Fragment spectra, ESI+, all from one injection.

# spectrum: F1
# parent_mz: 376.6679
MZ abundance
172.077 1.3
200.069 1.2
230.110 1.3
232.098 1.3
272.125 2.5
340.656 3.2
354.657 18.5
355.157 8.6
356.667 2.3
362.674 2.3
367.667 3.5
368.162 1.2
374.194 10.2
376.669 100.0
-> Likely inorganic or metal-containing ion. This scan alone may not settle the call. RT = 215 s

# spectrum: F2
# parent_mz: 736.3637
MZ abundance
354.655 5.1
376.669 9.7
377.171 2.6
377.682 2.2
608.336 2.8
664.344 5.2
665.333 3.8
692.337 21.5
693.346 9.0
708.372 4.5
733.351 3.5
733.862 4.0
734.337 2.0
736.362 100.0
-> Best ion formula, uncertain: C35H51N7NaO9+. RT = 215 s

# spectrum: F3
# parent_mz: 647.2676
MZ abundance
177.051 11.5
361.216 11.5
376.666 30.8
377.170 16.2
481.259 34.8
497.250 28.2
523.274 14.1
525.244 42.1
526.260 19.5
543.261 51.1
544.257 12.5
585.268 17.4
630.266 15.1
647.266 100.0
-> Best ion formula, uncertain: C31H44NaO13+. RT = 215 s.
Peaks: 647.266 = C31H44NaO13+ (precursor); 585.268 = C30H42NaO10+ loss of CH2O3; 543.261 = C30H39O9+ loss of CH5NaO4; 377.170 = C22H26NaO4+; 177.051 = C8H10NaO3+

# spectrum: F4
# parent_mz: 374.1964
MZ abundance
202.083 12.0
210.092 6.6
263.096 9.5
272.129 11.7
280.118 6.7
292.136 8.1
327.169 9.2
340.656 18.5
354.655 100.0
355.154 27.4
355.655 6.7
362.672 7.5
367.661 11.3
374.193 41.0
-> The ion is C21H28NO5+. This scan alone may not settle the call. Much of the strong signal is not assigned to this ion. RT = 215 s

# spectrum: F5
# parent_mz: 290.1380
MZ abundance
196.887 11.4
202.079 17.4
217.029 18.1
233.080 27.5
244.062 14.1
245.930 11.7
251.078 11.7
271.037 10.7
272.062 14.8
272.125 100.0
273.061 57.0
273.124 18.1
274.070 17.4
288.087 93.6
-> Best ion formula, uncertain: C16H20NO4+. Much of the strong signal is not assigned to this ion. RT = 215 s

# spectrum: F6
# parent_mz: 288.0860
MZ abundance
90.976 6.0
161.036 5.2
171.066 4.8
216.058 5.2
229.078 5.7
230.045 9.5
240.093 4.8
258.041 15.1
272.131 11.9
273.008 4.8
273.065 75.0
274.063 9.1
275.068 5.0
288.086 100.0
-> Ion C15H14NO5+, likely [M+H]+ of C15H13NO5; structure open. RT = 216 s

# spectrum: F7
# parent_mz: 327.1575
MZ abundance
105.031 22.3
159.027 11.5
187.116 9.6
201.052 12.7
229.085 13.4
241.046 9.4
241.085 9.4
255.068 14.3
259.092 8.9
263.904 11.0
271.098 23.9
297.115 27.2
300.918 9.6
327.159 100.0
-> The ion is C20H23O4+. This scan alone may not settle the call. RT = 221 s

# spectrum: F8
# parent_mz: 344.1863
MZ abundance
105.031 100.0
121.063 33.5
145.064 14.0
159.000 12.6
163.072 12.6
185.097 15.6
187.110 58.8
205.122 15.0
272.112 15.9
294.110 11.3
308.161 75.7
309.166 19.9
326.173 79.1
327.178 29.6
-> The ion is C20H26NO4+. This scan alone may not settle the call. RT = 222 s.
Peaks: 326.173 = C20H24NO3+ loss of H2O; 308.161 = C20H22NO2+ loss of 2 H2O; 205.122 = C13H17O2+ loss of C7H9NO2; 187.110 = C13H15O+ loss of C7H11NO3; 145.064 = C10H9O+ loss of C10H17NO3; 121.063 = C8H9O+

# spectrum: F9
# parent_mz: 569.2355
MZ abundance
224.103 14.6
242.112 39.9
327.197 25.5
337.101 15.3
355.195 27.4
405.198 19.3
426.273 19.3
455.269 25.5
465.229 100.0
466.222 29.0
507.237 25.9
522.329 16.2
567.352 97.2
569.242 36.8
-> Best ion formula, uncertain: C29H38NaO10+. Another ion of the same compound would help confirm this. RT = 223 s.
Peaks: 507.237 = C28H36NaO7+ loss of CH2O3; 465.229 = C28H33O6+ loss of CH5NaO4; 405.198 = C24H30NaO4+ loss of C5H8O6; 355.195 = C15H31O9+; 337.101 = C18H18NaO5+; 327.197 = C14H31O8+

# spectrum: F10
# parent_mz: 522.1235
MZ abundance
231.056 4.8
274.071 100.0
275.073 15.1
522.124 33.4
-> Tentative formulas, best first: C23H24NO13+ (95% of fragment height); C15H30N3O13P2+ (100% of fragment height); C27H24NO8S+ (100% of fragment height). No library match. RT = 224 s

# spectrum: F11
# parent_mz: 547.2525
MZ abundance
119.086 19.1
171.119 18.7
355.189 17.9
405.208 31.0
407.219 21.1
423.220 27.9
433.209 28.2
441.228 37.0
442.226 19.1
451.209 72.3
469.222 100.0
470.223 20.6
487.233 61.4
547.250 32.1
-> Best ion formula, uncertain: C29H39O10+. RT = 224 s.
Peaks: 547.250 = C29H39O10+ (precursor); 487.233 = C27H35O8+ loss of C2H4O2; 469.222 = C27H33O7+ loss of C2H6O3; 451.209 = C27H31O6+ loss of C2H8O4; 441.228 = C26H33O6+ loss of C3H6O4; 407.219 = C26H31O4+ loss of C3H8O6; 355.189 = C22H27O4+ loss of C7H12O6; 119.086 = C9H11+

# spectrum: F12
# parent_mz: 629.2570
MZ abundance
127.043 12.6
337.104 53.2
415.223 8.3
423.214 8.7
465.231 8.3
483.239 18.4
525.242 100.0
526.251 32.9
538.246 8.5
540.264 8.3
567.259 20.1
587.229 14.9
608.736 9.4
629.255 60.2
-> Best ion formula, uncertain: C31H42NaO12+. RT = 227 s.
Peaks: 629.255 = C31H42NaO12+ (precursor); 567.259 = C30H40NaO9+ loss of CH2O3

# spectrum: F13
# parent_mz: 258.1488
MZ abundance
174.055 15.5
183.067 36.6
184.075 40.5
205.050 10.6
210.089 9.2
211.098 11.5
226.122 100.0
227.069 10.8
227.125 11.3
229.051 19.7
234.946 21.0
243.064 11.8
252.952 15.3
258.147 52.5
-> Precursor loses CH4O to 226.122. Tentative formulas, best first: C16H20NO2+ (47% of fragment height). The first would be C16H19NO2 as [M+H]+. Assuming C16H20NO2+: fragment formulas: 226.122 C15H16NO+, 210.089 C14H12NO+, 184.075 C12H10NO+, 174.055 C10H8NO2+. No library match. RT = 229 s

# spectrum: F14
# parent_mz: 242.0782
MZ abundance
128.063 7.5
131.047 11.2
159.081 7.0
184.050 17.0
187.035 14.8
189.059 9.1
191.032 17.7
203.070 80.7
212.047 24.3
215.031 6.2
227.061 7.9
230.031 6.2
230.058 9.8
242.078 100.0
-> Best ion formula, uncertain: C12H13NNaO3+. This scan alone may not settle the call. RT = 230 s.
Peaks: 242.078 = C12H13NNaO3+ (precursor); 203.070 = C12H11O3+ loss of H2NNa; 187.035 = C9H8NaO3+ loss of C3H5N; 131.047 = C7H8NaO+ loss of C5H5NO2

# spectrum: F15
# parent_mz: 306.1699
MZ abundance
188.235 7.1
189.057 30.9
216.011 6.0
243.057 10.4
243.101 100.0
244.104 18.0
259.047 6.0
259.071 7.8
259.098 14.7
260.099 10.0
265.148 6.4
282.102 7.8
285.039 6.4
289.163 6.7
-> Best ion formula, uncertain: C17H24NO4+. RT = 234 s.
Peaks: 243.101 = C15H15O3+ loss of C2H9NO

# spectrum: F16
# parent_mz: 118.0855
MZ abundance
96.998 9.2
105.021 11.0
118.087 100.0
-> Best ion formula, uncertain: C5H12NO2+. This scan alone may not settle the call. RT = 234 s

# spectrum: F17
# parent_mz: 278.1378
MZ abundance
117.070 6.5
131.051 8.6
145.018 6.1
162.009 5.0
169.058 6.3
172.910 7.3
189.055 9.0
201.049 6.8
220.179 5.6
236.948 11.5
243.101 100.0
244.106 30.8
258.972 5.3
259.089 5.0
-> Ion C15H20NO4+, likely [M+NH4]+ of C15H16O4; structure open. This scan alone may not settle the call. RT = 235 s.
Ranked candidates for C15H16O4 [M+NH4]+: Auraptenol, C=C(C)C(O)Cc1c(OC)ccc2ccc(=O)oc12 0.30; not listed 0.70
Peaks: 243.101 = C15H15O3+ loss of H2O + NH3; 189.055 = C11H9O3+ loss of C4H11NO; 117.070 = C9H9+ loss of C6H11NO4

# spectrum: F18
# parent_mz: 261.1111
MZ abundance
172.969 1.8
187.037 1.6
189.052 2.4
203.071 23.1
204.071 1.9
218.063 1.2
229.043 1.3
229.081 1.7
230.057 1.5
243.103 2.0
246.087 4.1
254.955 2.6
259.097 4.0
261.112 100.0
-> Best ion formula, uncertain: C15H17O4+. RT = 239 s.
Peaks: 261.112 = C15H17O4+ (precursor); 203.071 = C12H11O3+ loss of C3H6O; 187.037 = C11H7O3+ loss of C4H10O

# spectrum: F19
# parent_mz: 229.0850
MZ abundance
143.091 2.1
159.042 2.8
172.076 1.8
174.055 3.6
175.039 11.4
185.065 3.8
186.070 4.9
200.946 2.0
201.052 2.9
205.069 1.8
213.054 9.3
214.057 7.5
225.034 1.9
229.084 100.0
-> Best ion formula, uncertain: C14H13O3+. RT = 239 s

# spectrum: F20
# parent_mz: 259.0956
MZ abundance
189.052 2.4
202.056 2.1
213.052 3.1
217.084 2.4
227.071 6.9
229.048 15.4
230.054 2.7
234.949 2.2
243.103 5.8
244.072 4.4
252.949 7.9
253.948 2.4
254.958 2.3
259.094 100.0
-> [M+H]+ of C15H14O4; a weak lead is Xanthoxyletin, COc1c2c(cc3oc(=O)ccc13)OC(C)(C)C=C2 or something close to it. RT = 243 s

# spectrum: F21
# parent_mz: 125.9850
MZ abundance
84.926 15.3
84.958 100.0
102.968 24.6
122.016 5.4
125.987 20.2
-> Probably not a sample metabolite as such: calcium adduct ion, CaC3H4NO2+. This scan alone may not settle the call. RT = 244 s

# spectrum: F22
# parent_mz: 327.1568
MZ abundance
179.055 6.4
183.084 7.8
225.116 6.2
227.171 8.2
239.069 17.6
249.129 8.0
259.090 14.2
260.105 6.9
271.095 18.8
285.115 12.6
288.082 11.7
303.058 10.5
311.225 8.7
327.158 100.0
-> The ion is C20H23O4+. This scan alone may not settle the call. RT = 254 s

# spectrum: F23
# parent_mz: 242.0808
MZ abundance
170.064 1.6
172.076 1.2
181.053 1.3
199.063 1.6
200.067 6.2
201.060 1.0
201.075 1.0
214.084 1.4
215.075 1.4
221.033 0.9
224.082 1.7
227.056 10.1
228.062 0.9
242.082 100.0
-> Best ion formula, uncertain: C14H12NO3+. RT = 256 s.
Peaks: 242.082 = C14H12NO3+ (precursor); 214.084 = C13H12NO2+ loss of CO; 172.076 = C11H10NO+ loss of C3H2O2

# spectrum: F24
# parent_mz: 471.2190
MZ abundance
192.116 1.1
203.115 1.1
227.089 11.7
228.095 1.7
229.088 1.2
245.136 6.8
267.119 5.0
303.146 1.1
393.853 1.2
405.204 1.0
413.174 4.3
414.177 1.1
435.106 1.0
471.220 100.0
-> Ion C21H36NaO10+, likely [M+Na]+ of C21H36O10; structure open. This scan alone may not settle the call. RT = 256 s.
Peaks: 471.220 = C21H36NaO10+ (precursor); 413.174 = C18H30NaO9+ loss of C3H6O

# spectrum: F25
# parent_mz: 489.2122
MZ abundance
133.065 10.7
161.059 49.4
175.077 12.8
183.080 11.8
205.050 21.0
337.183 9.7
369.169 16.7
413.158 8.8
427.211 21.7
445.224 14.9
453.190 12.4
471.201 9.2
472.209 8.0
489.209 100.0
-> Ion C26H33O9+, likely [M+H]+ of C26H32O9; structure open. RT = 258 s.
Ranked candidates for C26H32O9 [M+H]+: isolimonoic acid, CC1(C)OCC2(C(O)CC(=O)O)C1CC(=O)C1(C)C2CCC2(C)C(c3ccoc3)OC(=O)C3OC321 0.20; CC1(C)OC(=O)CC(O)C2(C)C1CC(=O)C1(C)C2C(O)CC2(C)C(c3ccoc3)OC(=O)C3OC321 0.07; Ichangin, CC(C)(O)C1CC(=O)C2(C)C(CCC3(C)C(c4ccoc4)OC(=O)C4OC432)C12COC(=O)CC2O 0.05; not listed 0.68
Peaks: 489.209 = C26H33O9+ (precursor); 471.201 = C26H31O8+ loss of H2O; 453.190 = C26H29O7+ loss of 2 H2O; 445.224 = C25H33O7+ loss of CO2; 427.211 = C25H31O6+ loss of CH2O3; 413.158 = C23H25O7+ loss of C3H8O2; 369.169 = C22H25O5+ loss of C4H8O4; 205.050 = C11H9O4+; 183.080 = C13H11O+; 161.059 = C10H9O2+; 133.065 = C9H9O+

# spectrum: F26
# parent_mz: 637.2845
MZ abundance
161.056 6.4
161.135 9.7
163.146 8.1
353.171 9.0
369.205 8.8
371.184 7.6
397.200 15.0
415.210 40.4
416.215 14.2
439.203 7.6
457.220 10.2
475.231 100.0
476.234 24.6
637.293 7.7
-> Ion C32H45O13+, likely [M+H]+ of C32H44O13; structure open. RT = 259 s.
Peaks: 475.231 = C26H35O8+ loss of C6H10O5; 457.220 = C26H33O7+ loss of C6H12O6; 415.210 = C24H31O6+; 397.200 = C24H29O5+; 371.184 = C22H27O5+; 369.205 = C23H29O4+; 353.171 = C22H25O4+; 163.146 = C12H19+

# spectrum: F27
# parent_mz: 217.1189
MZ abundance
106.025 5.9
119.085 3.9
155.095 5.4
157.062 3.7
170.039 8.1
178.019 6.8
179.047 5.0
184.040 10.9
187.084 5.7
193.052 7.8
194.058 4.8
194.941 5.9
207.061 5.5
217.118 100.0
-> The ion is C12H18NaO2+. Another ion of the same compound would help confirm this. RT = 259 s

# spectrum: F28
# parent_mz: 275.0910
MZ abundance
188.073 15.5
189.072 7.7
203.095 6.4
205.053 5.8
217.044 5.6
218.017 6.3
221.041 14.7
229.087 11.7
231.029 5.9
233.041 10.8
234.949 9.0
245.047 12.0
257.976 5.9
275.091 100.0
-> Best ion formula, uncertain: C15H15O5+. RT = 260 s

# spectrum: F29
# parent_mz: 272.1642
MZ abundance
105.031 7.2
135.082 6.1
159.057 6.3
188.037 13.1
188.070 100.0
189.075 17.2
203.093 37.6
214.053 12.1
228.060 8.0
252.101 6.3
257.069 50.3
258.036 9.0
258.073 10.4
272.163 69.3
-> Best ion formula, uncertain: C17H22NO2+. RT = 261 s.
Peaks: 272.163 = C17H22NO2+ (precursor); 188.070 = C11H10NO2+ loss of C6H12

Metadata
Sample origin: Citrus sinensis
Acquired on: maXis 4G
Preparation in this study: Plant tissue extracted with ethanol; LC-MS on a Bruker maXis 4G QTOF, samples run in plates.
Sample metadata: strain: Hamlin; material: Roots
Study: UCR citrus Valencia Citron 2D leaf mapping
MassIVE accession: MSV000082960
